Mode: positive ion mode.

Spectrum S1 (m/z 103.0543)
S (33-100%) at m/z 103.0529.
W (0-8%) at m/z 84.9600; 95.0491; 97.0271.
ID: Best ion formula, uncertain: C8H7+. A better scan would help confirm this. Observed at 0.9 min.

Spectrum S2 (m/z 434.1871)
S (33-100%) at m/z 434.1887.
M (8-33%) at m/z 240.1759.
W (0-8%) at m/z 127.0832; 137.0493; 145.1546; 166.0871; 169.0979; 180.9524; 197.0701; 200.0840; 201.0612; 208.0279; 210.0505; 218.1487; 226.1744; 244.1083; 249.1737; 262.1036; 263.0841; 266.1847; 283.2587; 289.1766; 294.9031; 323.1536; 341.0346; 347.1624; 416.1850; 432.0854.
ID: Best ion formula, uncertain: C23H29N3NaO2S+. A better scan would help confirm this. Estimated probability 0.68. Observed at 1.0 min.

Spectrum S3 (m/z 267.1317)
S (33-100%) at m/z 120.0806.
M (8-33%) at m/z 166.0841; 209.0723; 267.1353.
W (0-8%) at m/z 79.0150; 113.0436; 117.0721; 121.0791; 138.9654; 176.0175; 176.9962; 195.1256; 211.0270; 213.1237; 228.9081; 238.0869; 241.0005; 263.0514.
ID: C13H19N2O4+; most likely C13H18N2O4 as [M+H]+. No structure assigned. A better scan would help confirm this. Estimated probability 0.76. Observed at 1.0 min.

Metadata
Organism or sample type: Homo sapiens
Mass spectrometer: maXis
Study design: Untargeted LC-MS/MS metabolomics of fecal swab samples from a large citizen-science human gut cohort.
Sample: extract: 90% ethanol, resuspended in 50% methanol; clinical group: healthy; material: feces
Project: AmericanGut3K dataset
Accession: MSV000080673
